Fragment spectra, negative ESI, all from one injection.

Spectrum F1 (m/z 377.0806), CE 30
135.0442 (100.0) "C8H7O2-"
179.0366 (39.7)
ID: Ion formula probably C19H18ClO6-. Observed at 2.2 min.

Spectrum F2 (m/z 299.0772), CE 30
126.9059 (54.9)
137.0242 (100.0) "C7H5O3-"
ID: C13H15O8-; most likely C13H16O8 as [M-H]-. No structure assigned. A better scan would help confirm this. Observed at 2.2 min.
Chance of each structure for C13H16O8 [M-H]-: glucosyl salicylate, O=C(OC1OC(CO)C(O)C(O)C1O)c1ccccc1O: 0.10; O=C(O)c1cccc(OC2OC(CO)C(O)C(O)C2O)c1: 0.03; 1-(4-Hydroxybenzoyl)glucose, O=C(OC1OC(CO)C(O)C(O)C1O)c1ccc(O)cc1: 0.03; not listed: 0.84

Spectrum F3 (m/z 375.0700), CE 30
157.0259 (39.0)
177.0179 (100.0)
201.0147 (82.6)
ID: Ion formula C16H16NaO9-; adduct and structure open. Another ion of the same compound would help confirm this. Observed at 2.3 min.

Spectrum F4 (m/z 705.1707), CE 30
339.0513 (62.1) "C18H11O7-"
513.1036 (100.0) "C25H21O12-"
ID: Ion formula probably C32H33O18-. A better scan would help confirm this. Observed at 2.3 min.
Chance of each structure for C32H34O18 [M-H]-: O=C(OC1CC(O)(C(=O)O)CC(O)C1O)C1=Cc2cc(O)c(O)cc2C(c2ccc(O)c(O)c2)C1C(=O)OC1CC(O)(C(=O)O)CC(O)C1O: 0.25; not listed: 0.75

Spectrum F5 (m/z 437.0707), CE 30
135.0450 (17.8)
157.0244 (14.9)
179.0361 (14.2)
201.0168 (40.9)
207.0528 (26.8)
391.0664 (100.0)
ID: Ion formula probably C17H18NaO12-. Another ion of the same compound would help confirm this. Observed at 2.3 min.

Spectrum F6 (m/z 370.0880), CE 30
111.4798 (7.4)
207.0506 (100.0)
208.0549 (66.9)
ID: C16H17O10-; most likely C16H18O10 as [M-H]-. No structure assigned. The selected precursor is its M+1 isotope peak. Observed at 2.3 min.

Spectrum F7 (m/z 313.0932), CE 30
135.0459 (63.6)
151.0396 (100.0) "C8H7O3-"
ID: C14H17O8-; most likely C14H18O8 as [M-H]-. No structure assigned. Observed at 2.4 min.

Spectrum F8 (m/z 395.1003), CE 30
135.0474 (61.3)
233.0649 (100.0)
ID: Ion formula probably C18H19O10-. A better scan would help confirm this. Observed at 2.4 min.

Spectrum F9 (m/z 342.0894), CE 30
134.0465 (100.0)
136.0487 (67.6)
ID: Ion formula probably C12H16N5O5S-. A better scan would help confirm this. Observed at 2.4 min.

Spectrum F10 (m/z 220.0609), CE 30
175.0280 (100.0) "C9H5NO3-•"
176.0355 (71.7) "C9H6NO3- (loss of C2H4O)"
ID: C11H10NO4-; most likely C11H11NO4 as [M-H]-. No structure assigned. A better scan would help confirm this. Observed at 2.4 min.

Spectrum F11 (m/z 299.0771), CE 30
126.9047 (14.0)
137.0244 (100.0) "C7H5O3-"
137.4931 (9.7)
ID: C13H15O8-; most likely C13H16O8 as [M-H]-. No structure assigned. A better scan would help confirm this. Observed at 2.4 min.

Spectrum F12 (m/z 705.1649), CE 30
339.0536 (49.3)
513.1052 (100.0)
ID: Ion formula probably C32H33O18-. A better scan would help confirm this. Observed at 2.4 min.

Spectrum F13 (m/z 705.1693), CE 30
339.0513 (53.3) "C18H11O7-"
513.1074 (100.0) "C18H25O17-"
570.6613 (37.6)
ID: Ion formula probably C32H33O18-. A better scan would help confirm this. Observed at 2.4 min.
Chance of each structure for C32H34O18 [M-H]-: O=C(OC1CC(O)(C(=O)O)CC(O)C1O)C1=Cc2cc(O)c(O)cc2C(c2ccc(O)c(O)c2)C1C(=O)OC1CC(O)(C(=O)O)CC(O)C1O: 0.25; not listed: 0.75

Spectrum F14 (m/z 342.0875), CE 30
134.0486 (88.1) "C7H6N2O-•"
135.0442 (100.0) "C8H7O2-"
136.0472 (69.2)
266.4649 (22.7)
ID: Likely 5'-methylthioadenosine, CSCC1OC(n2cnc3c(N)ncnc32)C(O)C1O or a close isomer (C11H15N5O3S, [M+HCOO]-). A better scan would help confirm this. Observed at 2.5 min.

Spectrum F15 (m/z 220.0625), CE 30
160.8219 (9.6)
175.0267 (100.0) "C9H5NO3-•"
176.0359 (59.6) "C9H6NO3- (loss of C2H4O)"
ID: C11H10NO4-; most likely C11H11NO4 as [M-H]-. No structure assigned. A better scan would help confirm this. Observed at 2.5 min.

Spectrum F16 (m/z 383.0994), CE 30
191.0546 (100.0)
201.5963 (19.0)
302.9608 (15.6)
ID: Ion formula C17H19O10-; adduct and structure open. A better scan would help confirm this. Observed at 2.5 min.

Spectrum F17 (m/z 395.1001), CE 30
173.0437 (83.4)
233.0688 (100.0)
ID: Ion formula probably C18H19O10-. A better scan would help confirm this. Observed at 2.6 min.

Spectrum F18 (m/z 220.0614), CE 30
175.0280 (95.1) "C9H5NO3-•"
175.8124 (20.6)
176.0356 (100.0) "C9H6NO3- (loss of C2H4O)"
ID: C11H10NO4-; most likely C11H11NO4 as [M-H]-. No structure assigned. A better scan would help confirm this. Observed at 2.6 min.

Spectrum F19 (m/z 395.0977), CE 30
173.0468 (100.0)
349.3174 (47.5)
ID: Ion formula probably C18H19O10-. A better scan would help confirm this. Observed at 2.6 min.

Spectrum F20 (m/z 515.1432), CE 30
191.0569 (69.8)
323.0775 (100.0) "C15H15O8-"
ID: Ion formula probably C22H27O14-. Observed at 2.6 min.

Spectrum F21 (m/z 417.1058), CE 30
108.0229 (14.6)
109.0289 (11.3) "C6H5O2-"
152.0112 (100.0) "C7H4O4-•"
241.0735 (13.9)
417.1025 (24.8) "C17H21O12- (precursor)"
ID: [M-H]- of C17H22O12; a weak lead is O=C(O)c1cc(OC2OCC(O)C(O)C2OC2OCC(O)(CO)C2O)ccc1O or something close to it. Likely class: Organooxygen compounds. Observed at 2.7 min.
Chance of each structure for C17H22O12 [M-H]-: O=C(O)c1cc(OC2OCC(O)C(O)C2OC2OCC(O)(CO)C2O)ccc1O: 0.30; not listed: 0.70

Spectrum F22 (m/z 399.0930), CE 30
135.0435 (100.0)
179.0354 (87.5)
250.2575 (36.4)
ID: Ion formula probably C17H19O11-. A better scan would help confirm this. Some main peaks are unassigned, so the spectrum may be mixed. Observed at 2.7 min.

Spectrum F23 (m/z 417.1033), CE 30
108.0228 (27.1)
152.0112 (100.0) "C7H4O4-•"
152.2720 (16.3)
417.1058 (41.5) "C17H21O12- (precursor)"
ID: [M-H]- of C17H22O12; a weak lead is O=C(O)c1cc(OC2OCC(O)C(O)C2OC2OCC(O)(CO)C2O)ccc1O or something close to it. Likely class: Organooxygen compounds. Observed at 2.8 min.
Chance of each structure for C17H22O12 [M-H]-: O=C(O)c1cc(OC2OCC(O)C(O)C2OC2OCC(O)(CO)C2O)ccc1O: 0.30; not listed: 0.70

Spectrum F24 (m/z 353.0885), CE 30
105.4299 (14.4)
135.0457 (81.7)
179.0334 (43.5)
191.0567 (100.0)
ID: Ion formula probably C16H17O9-. A better scan would help confirm this. Observed at 2.8 min.

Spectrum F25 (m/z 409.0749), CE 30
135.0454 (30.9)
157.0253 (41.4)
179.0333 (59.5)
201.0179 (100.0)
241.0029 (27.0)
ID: Ion formula probably C16H18NaO11-. Another ion of the same compound would help confirm this. Observed at 2.8 min.

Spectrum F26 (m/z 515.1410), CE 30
161.0230 (37.7)
191.0553 (59.1) "C7H11O6-"
323.0753 (100.0) "C15H15O8-"
ID: Ion formula probably C22H27O14-. A better scan would help confirm this. Observed at 2.8 min.

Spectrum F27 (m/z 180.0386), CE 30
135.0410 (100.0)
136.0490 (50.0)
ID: Ion formula probably C9H7O4-. The selected precursor is its M+1 isotope peak. Observed at 2.8 min.

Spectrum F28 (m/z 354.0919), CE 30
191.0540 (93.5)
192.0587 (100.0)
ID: Ion formula C16H17O9-; adduct and structure open. The selected precursor is its M+1 isotope peak. Observed at 2.8 min.

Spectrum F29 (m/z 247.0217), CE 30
107.0499 (14.2) "C7H7O-"
134.0351 (14.7)
135.0448 (100.0) "C8H7O2-"
ID: Ion formula probably C10H8NaO6-. Another ion of the same compound would help confirm this. Observed at 2.8 min.

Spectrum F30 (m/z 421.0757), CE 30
179.0345 (85.4) "C9H7O4-"
201.0154 (92.7)
375.0692 (100.0) "C16H16NaO9- (loss of CH2O2)"
ID: Ion formula probably C17H18NaO11-. Another ion of the same compound would help confirm this. Observed at 2.9 min.

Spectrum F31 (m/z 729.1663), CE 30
191.0562 (5.1) "C7H11O6-"
375.0702 (100.0)
ID: Ion formula C32H34NaO18-; adduct and structure open. Another ion of the same compound would help confirm this. Observed at 2.9 min.

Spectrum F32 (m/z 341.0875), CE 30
134.0374 (8.0)
135.0446 (100.0) "C8H7O2-"
179.0347 (34.7) "C9H7O4-"
ID: Likely Caffeic acid 3-glucoside, O=C(O)C=Cc1ccc(O)c(OC2OC(CO)C(O)C(O)C2O)c1 or a close isomer (C15H18O9, [M-H]-). Likely class: Organooxygen compounds. Observed at 2.9 min.
Chance of each structure for C15H18O9 [M-H]-: Glucocaffeic acid, O=C(O)C=Cc1ccc(OC2OC(CO)C(O)C(O)C2O)c(O)c1: 0.10; Caffeic acid hexoside, O=C(C=Cc1ccc(O)c(O)c1)OC1OC(CO)C(O)C(O)C1O: 0.10; Caffeic acid 3-glucoside, O=C(O)C=Cc1ccc(O)c(OC2OC(CO)C(O)C(O)C2O)c1: 0.06; not listed: 0.74

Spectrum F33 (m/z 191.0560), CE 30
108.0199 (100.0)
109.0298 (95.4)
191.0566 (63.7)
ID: Ion formula C7H11O6-; adduct and structure open. May be an in-source fragment. Observed at 3.0 min.

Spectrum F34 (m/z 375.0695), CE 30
134.0386 (22.0)
135.0450 (63.3) "C8H7O2- (piece *C=Cc1ccc(O)c(O)c1)"
161.0233 (51.8) "C9H5O3- (piece *C(=O)C=Cc1ccc(O)c(O)c1)"
179.0346 (45.6) "C9H7O4- caffeate"
201.0166 (100.0) "C9H6NaO4-"
375.0703 (24.5) "C16H16NaO9- (precursor)"
ID: [M+Na-2H]- of C16H18O9, probably Chlorogenic Acid, O=C(C=Cc1ccc(O)c(O)c1)OC1CC(O)(C(=O)O)CC(O)C1O. Another ion of the same compound would help confirm this. Observed at 3.0 min.

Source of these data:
Source: Ipomoea batatas
Instrument: Shimadzu LCMS-9030
Preparation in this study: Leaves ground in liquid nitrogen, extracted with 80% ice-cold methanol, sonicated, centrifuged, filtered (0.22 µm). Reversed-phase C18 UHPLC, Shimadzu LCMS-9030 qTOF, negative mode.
Material: leaves
Strain: Jane
Extract: 80% methanol
Method: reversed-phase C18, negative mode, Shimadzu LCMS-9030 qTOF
This injection: sample source: leaves Biological Replication
Study: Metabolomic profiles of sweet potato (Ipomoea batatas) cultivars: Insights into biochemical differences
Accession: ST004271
